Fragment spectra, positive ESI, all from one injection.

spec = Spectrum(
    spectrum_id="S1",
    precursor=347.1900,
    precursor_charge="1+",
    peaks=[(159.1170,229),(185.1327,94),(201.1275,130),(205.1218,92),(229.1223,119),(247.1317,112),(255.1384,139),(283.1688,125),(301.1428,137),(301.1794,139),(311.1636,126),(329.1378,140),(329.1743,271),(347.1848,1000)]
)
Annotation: Fragments with one fitting formula: 159.1170 C12H15+. No formula scored well. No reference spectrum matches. Observed at 6.5 min.

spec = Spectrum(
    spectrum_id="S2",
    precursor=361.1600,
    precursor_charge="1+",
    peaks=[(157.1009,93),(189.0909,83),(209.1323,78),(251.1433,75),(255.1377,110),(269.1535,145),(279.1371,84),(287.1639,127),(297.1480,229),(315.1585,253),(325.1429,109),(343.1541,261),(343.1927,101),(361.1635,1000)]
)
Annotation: Fragments with one fitting formula: 157.1009 C12H13+. No formula scored well. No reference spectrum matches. Observed at 6.3 min.

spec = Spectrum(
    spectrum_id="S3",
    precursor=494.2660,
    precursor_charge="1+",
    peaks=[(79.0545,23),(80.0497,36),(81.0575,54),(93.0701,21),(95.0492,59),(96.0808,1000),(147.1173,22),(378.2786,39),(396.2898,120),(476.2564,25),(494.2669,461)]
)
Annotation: Precursor loses H3PO4 to 396.2898. Ranked ion formulas (unconfirmed): C26H41NO6P+, score 0.87. Top candidate: [M+H]+ of C26H40NO6P. If C26H41NO6P+: fragments: 396.2898 C26H38NO2+, 96.0808 C6H10N+, 95.0492 C6H7O+. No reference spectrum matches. Observed at 7.7 min.

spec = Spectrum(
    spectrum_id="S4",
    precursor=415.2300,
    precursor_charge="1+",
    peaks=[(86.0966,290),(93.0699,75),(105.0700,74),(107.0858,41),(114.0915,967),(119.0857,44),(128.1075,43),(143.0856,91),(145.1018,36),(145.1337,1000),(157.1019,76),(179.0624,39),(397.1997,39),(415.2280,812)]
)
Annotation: Fragments with one fitting formula: 157.1019 C12H13+, 145.1337 C7H17N2O+, 143.0856 C11H11+, 114.0915 C6H12NO+, 105.0700 C8H9+, 93.0699 C7H9+, 86.0966 C5H12N+. Often a marker: 86.0966 (leucine or isoleucine immonium); isomers are possible. Ranked ion formulas (unconfirmed): C17H31N6O6+, score 0.28. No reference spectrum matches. Observed at 9.3 min.

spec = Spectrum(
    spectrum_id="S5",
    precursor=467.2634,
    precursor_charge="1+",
    peaks=[(79.0544,500,"C6H7+"),(81.0700,324,"C6H9+"),(85.0285,691,"C4H5O2+"),(91.0390,471,"C3H7O3+"),(91.0543,1000,"C7H7+"),(93.0699,501,"C7H9+"),(97.0285,506,"C5H5O2+"),(105.0699,622,"C8H9+"),(119.0856,247,"C9H11+"),(121.1012,276,"C9H13+"),(127.0390,272,"C6H7O3+"),(131.0855,335,"C10H11+"),(133.1012,501,"C10H13+"),(305.2105,453,"C19H29O3+")]
)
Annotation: Probably MGMG 16:4, C25H40O9, as [M+H-H2O]+. Confidence 0.78. Observed at 9.1 min.

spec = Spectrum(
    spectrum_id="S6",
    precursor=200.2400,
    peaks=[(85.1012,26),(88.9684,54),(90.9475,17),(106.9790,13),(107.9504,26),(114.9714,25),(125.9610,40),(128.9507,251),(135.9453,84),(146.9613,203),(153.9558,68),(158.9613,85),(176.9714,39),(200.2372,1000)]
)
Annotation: Likely inorganic or metal-containing ion. Confidence 0.80. Observed at 9.2 min.

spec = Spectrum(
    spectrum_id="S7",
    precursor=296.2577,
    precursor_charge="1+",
    peaks=[(79.0545,143,"C6H7+"),(80.0497,132,"C5H6N+"),(81.0701,269,"C6H9+"),(82.0653,148,"C5H8N+"),(86.0602,209,"C4H8NO+"),(93.0700,155,"C7H9+"),(95.0856,229,"C7H11+"),(107.0856,168,"C8H11+"),(109.1012,174,"C8H13+"),(121.1013,211,"C9H13+"),(123.1168,103,"C9H15+"),(135.1169,95,"C10H15+"),(260.2372,97,"C18H30N+ loss of 2 H2O"),(278.2477,1000,"C18H32NO+ loss of H2O")]
)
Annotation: A weak lead: SPB 18:3;O2, C18H33NO2, [M+H]+. Confidence 0.63. Observed at 9.5 min.

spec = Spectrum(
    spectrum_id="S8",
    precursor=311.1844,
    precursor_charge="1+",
    peaks=[(111.0439,38),(153.0546,80,"C8H9O3+"),(181.0495,42,"C9H9O4+"),(181.1223,34),(191.1064,49,"C12H15O2+"),(209.1172,1000,"C12H17O3+"),(237.1120,816,"C13H17O4+ loss of C4H10O"),(255.1223,140,"C13H19O5+ loss of C4H8"),(293.1740,69,"C17H25O4+ loss of H2O")]
)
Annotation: C17H27O5+; most likely C17H26O5 as [M+H]+. No structure assigned. Confidence 0.83. Observed at 9.2 min.

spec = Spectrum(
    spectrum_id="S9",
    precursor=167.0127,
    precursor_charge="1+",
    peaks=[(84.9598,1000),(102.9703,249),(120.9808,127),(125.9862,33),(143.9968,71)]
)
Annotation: Likely inorganic or metal-containing ion. Confidence 0.80. Observed at 9.0 min.

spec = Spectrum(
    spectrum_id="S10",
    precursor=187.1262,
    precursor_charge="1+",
    peaks=[(83.0856,204,"C6H11+ (piece *C1CCCCC1)"),(88.0216,1000,"C3H6NS+ loss of C6H13N"),(105.0481,45,"C3H9N2S+ loss of C6H10"),(142.0685,43,"C7H12NS+ loss of C2H7N"),(187.1264,529,"C9H19N2S+ (precursor)")]
)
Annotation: Likely 3-cyclohexyl-1,1-dimethylthiourea, CN(C)C(=S)NC1CCCCC1 (C9H18N2S, [M+H]+). Confidence 0.76. Observed at 7.2 min.
Ranked candidates for C9H18N2S [M+H]+: 3-cyclohexyl-1,1-dimethylthiourea, CN(C)C(=S)NC1CCCCC1, p=76% | none of these, p=24%

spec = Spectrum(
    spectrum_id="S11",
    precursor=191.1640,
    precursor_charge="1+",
    peaks=[(97.1012,258,"C7H13+ loss of C3H10O3"),(105.0698,205),(105.9630,212),(107.0856,180,"C8H11+ loss of C2H12O3"),(115.1118,1000,"C7H15O+ loss of C3H8O2"),(117.0911,290,"C6H13O2+ loss of C4H10O"),(121.1011,100,"C9H13+ loss of CH10O3"),(131.0856,291),(133.1012,179),(145.0655,92),(145.1012,307),(163.1123,96),(167.9774,226),(173.1324,169)]
)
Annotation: C10H23O3+; most likely C10H22O3 as [M+H]+. No structure assigned. Confidence 0.71. Observed at 6.8 min.

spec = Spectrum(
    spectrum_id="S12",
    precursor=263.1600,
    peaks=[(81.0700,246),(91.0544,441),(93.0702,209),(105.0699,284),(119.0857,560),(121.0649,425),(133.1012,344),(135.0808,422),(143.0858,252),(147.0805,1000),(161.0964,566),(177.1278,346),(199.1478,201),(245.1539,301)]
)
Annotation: Fragments with one fitting formula: 81.0700 C6H9+. Ranked ion formulas (unconfirmed): C11H23N2O5+, score 0.25. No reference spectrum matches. Observed at 9.3 min.

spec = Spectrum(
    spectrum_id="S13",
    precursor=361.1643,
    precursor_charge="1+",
    peaks=[(107.0854,85,"C8H11+"),(223.1477,113,"C17H19+"),(227.1434,78,"C16H19O+"),(251.1442,95,"C18H19O+"),(255.1371,103),(269.1533,186,"C18H21O2+ loss of C2H4O4"),(297.1476,209),(301.1430,85,"C18H21O4+ loss of C2H4O2"),(311.1007,93),(315.1586,226,"C19H23O4+ loss of CH2O2"),(325.1435,116,"C20H21O4+ loss of 2 H2O"),(343.1542,339,"C20H23O5+ loss of H2O"),(343.1912,83),(361.1632,1000,"C20H25O6+ (precursor)")]
)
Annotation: C20H25O6+; most likely C20H24O6 as [M+H]+. No structure assigned. Confidence 0.86. Observed at 6.4 min.

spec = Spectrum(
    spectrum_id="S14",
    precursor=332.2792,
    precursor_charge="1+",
    peaks=[(83.0858,160,"C6H11+"),(93.0700,154,"C7H9+"),(95.0856,384,"C7H11+"),(97.0648,108,"C6H9O+"),(107.0856,316,"C8H11+"),(109.1014,262,"C8H13+"),(119.0856,75,"C9H11+"),(121.1012,245,"C9H13+"),(125.0965,60,"C8H13O+"),(135.1169,1000,"C10H15+"),(149.1324,128,"C11H17+"),(153.1276,304,"C10H17O+"),(191.1796,425),(209.1908,66)]
)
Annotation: C18H38NO4+; most likely C18H34O4 as [M+NH4]+. No structure assigned. Confidence 0.89. Observed at 9.6 min.
Ranked candidates for C18H34O4 [M+NH4]+: CC(C)CC(C)(C#CC(C)(CC(C)C)OCCO)OCCO, p=29% | none of these, p=71%

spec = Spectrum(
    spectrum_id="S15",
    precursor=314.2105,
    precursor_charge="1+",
    peaks=[(88.0394,107,"C3H6NO2+"),(91.0543,26,"C7H7+"),(93.0700,27,"C7H9+"),(95.0491,48,"C6H7O+"),(105.0700,27,"C8H9+"),(107.0856,15),(186.1279,15),(187.1354,32),(200.1433,238,"C14H18N+"),(214.1591,59,"C15H20N+"),(215.1671,614,"C15H21N+•"),(251.1278,13),(279.1222,14),(314.2108,1000,"C20H28NO2+ (precursor)")]
)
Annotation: Tentative composition C20H28NO2+. This scan alone may not settle the call. Confidence 0.71. Observed at 6.2 min.

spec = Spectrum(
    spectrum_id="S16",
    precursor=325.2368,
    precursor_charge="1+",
    peaks=[(79.0544,363,"C6H7+"),(81.0700,597,"C6H9+"),(93.0699,580,"C7H9+"),(95.0855,436,"C7H11+"),(107.0855,455,"C8H11+"),(109.1012,312,"C8H13+"),(121.1012,573,"C9H13+"),(131.0856,308,"C10H11+"),(133.1012,270,"C10H13+"),(135.1168,925,"C10H15+"),(149.1326,577,"C11H17+"),(159.1170,333,"C12H15+"),(215.1796,1000,"C16H23+"),(233.1900,810,"C16H25O+ loss of C3H8O3")]
)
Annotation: Probably MG 16:3, C19H32O4, as [M+H]+. Confidence 0.88. Observed at 9.5 min.

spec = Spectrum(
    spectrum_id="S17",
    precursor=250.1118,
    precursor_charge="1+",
    peaks=[(134.0461,45,"C5H4N5+"),(165.0230,31),(182.0495,1000,"C6H8N5S+ loss of C5H8"),(194.0495,153,"C7H8N5S+ loss of C4H8"),(250.1120,537,"C11H16N5S+ (precursor)")]
)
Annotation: Tentatively N-(3-methylbut-2-enyl)-2-methylsulfanyl-7H-purin-6-amine, CSc1nc(NCC=C(C)C)c2[nH]cnc2n1 (C11H15N5S, [M+H]+). Confidence 0.61. Observed at 7.1 min.
Ranked candidates for C11H15N5S [M+H]+: N-(3-methylbut-2-enyl)-2-methylsulfanyl-7H-purin-6-amine, CSc1nc(NCC=C(C)C)c2[nH]cnc2n1, p=61% | none of these, p=39%

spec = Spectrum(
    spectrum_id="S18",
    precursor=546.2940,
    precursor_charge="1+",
    peaks=[(81.0700,68,"C6H9+"),(83.0857,36),(85.1014,80,"C6H13+"),(95.0856,152,"C7H11+"),(97.1014,53,"C7H13+"),(109.1012,95,"C8H13+"),(111.1169,37),(123.1169,55,"C9H15+"),(137.1331,23),(211.2059,267,"C14H27O+"),(229.2168,68,"C14H29O2+"),(285.2421,1000,"C17H33O3+"),(303.2518,102),(511.2579,37)]
)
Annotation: A weak lead: SQMG 14:0, C23H44O11S, [M+NH4]+. Confidence 0.67. Observed at 9.6 min.

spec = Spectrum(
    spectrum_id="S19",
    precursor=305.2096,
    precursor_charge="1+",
    peaks=[(79.0544,303,"C6H7+"),(81.0700,217,"C6H9+"),(91.0542,427,"C7H7+"),(93.0699,336,"C7H9+"),(105.0699,579,"C8H9+"),(107.0856,217,"C8H11+"),(119.0855,216,"C9H11+"),(121.1012,227,"C9H13+"),(131.0855,244,"C10H11+"),(133.1012,266,"C10H13+"),(145.1011,201,"C11H13+"),(147.1169,353,"C11H15+"),(213.1639,449,"C16H21+ loss of C3H8O3"),(305.2098,1000,"C19H29O3+ (precursor)")]
)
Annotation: A weak lead: MG 16:4, C19H30O4, [M+H-H2O]+. Confidence 0.64. Observed at 9.2 min.

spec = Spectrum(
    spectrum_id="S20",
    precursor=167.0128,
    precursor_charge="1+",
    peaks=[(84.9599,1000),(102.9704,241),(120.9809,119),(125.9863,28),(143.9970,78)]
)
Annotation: Likely inorganic or metal-containing ion. Confidence 0.80. Observed at 8.3 min.

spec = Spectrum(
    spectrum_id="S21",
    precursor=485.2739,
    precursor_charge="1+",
    peaks=[(81.0700,449,"C6H9+"),(91.0542,808,"C7H7+"),(93.0699,501,"C7H9+"),(105.0699,501,"C8H9+"),(107.0856,467,"C8H11+"),(119.0855,542,"C9H11+"),(121.1014,691,"C9H13+"),(131.0857,553,"C10H11+"),(133.1011,973,"C10H13+"),(145.1013,443,"C11H13+"),(147.1168,717,"C11H15+"),(171.1165,581,"C13H15+"),(213.1640,1000,"C16H21+"),(231.1745,509,"C16H23O+")]
)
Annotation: A weak lead: MGMG 16:4, C25H40O9, [M+H]+. Confidence 0.60. Observed at 9.2 min.

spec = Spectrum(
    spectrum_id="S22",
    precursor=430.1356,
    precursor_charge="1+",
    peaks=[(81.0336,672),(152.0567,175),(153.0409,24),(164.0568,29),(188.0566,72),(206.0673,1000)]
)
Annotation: Fragments with one fitting formula: 81.0336 C5H5O+. No formula scored well. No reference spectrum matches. Observed at 6.5 min.

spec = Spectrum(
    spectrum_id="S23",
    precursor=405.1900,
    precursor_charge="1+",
    peaks=[(119.0855,99,"C9H11+"),(171.1168,110,"C13H15+"),(239.1433,95,"C17H19O+"),(281.1532,129,"C19H21O2+"),(299.1631,105),(323.1643,111,"C21H23O3+ loss of CH6O4"),(341.1378,94,"C20H21O5+ loss of C2H8O2"),(341.1754,240,"C21H25O4+ loss of CH2O2 + H2O"),(343.1893,102,"C21H27O4+ loss of CH2O3"),(359.1873,119),(369.1704,154,"C22H25O5+ loss of 2 H2O"),(387.1353,171),(387.1834,248),(405.1898,1000,"C22H29O7+ (precursor)")]
)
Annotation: C22H29O7+; most likely C22H28O7 as [M+H]+. No structure assigned. Confidence 0.82. Observed at 6.3 min.

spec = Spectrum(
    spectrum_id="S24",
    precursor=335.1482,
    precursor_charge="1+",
    peaks=[(157.1008,226,"C12H13+"),(171.1168,235,"C13H15+"),(229.1218,251,"C15H17O2+"),(243.1378,423,"C16H19O2+ loss of C2H4O4"),(271.1328,444,"C17H19O3+ loss of CH2O2 + H2O"),(271.1685,375),(289.1432,506,"C17H21O4+ loss of CH2O2"),(289.1790,281),(299.1276,224,"C18H19O4+ loss of 2 H2O"),(299.1638,312),(303.8973,809),(317.1379,597,"C18H21O5+ loss of H2O"),(317.1750,383),(335.1475,1000,"C18H23O6+ (precursor)")]
)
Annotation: The ion is C18H23O6+. Confidence 0.95. Observed at 6.2 min.

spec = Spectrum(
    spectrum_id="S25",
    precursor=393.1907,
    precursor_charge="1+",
    peaks=[(119.0857,177,"C9H11+"),(145.1016,156,"C11H13+"),(255.1382,179,"C17H19O2+"),(283.1689,276,"C19H23O2+"),(301.1801,185,"C19H25O3+ loss of C2H4O4"),(311.1635,286,"C20H23O3+ loss of CH6O4"),(315.1596,153,"C19H23O4+ loss of C2H6O3"),(329.1751,424,"C20H25O4+ loss of CH2O2 + H2O"),(333.1698,190,"C19H25O5+ loss of C2H4O2"),(347.1858,235,"C20H27O5+ loss of CH2O2"),(357.1714,377),(375.1421,183),(375.1812,676,"C21H27O6+ loss of H2O"),(393.1909,1000,"C21H29O7+ (precursor)")]
)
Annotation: C21H29O7+; most likely C21H28O7 as [M+H]+. No structure assigned. Confidence 0.88. Observed at 6.6 min.

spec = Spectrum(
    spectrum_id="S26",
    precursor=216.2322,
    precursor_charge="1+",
    peaks=[(83.0856,151,"C6H11+"),(97.1012,106,"C7H13+"),(111.1168,33),(198.2216,1000,"C13H28N+ loss of H2O"),(216.2323,88,"C13H30NO+ (precursor)")]
)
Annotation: A weak lead: SPB 13:0;O, C13H29NO, [M+H]+. Confidence 0.59. Observed at 8.6 min.

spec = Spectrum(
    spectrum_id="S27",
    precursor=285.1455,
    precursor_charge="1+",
    peaks=[(81.0699,43,"C6H9+"),(93.0701,49,"C7H9+"),(105.0699,46,"C8H9+"),(107.0858,28,"C8H11+"),(121.1009,32,"C9H13+"),(135.0806,31,"C9H11O+"),(159.1172,42,"C12H15+"),(201.0912,119,"C13H13O2+ loss of C3H9NaO"),(225.1277,49,"C16H17O+ loss of H5NaO2"),(239.1431,37),(240.2325,113),(267.1384,58),(267.1689,25),(285.1462,1000,"C16H22NaO3+ (precursor)")]
)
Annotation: Tentative composition C16H22NaO3+. This ion alone may not settle the call. Confidence 0.78. Observed at 9.3 min.

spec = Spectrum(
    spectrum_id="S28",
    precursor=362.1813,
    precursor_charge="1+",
    peaks=[(87.0442,135,"C4H7O2+"),(155.0705,1000,"C8H11O3+"),(173.0812,128,"C8H13O4+"),(241.1073,128,"C12H17O5+"),(259.1176,177,"C12H19O6+"),(345.1548,188,"C16H25O8+ loss of NH3")]
)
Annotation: Tentatively CC1CC(=O)OC(C)CC(=O)OC(C)CC(=O)OC(C)CC(=O)O1 (C16H24O8, [M+NH4]+). Confidence 0.60. Observed at 8.1 min.
Ranked candidates for C16H24O8 [M+NH4]+: CC1CC(=O)OC(C)CC(=O)OC(C)CC(=O)OC(C)CC(=O)O1, p=60% | none of these, p=40%

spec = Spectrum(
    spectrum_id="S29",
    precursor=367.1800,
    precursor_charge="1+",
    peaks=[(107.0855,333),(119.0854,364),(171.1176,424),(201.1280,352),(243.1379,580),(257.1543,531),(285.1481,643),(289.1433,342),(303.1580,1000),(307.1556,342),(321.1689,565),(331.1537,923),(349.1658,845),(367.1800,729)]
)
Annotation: Likely calcium adduct ion: CaC18H31O5+. Confidence 0.54. Observed at 6.4 min.

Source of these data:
Source given for the study: environmental samples
Instrument: Q Exactive
Preparation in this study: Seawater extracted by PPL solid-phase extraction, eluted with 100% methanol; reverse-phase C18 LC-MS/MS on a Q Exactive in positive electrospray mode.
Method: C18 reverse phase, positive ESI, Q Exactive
Latitude and longitude as deposited: 34.85 N, 121.56 W
Material: seawater dissolved organic matter
Extract: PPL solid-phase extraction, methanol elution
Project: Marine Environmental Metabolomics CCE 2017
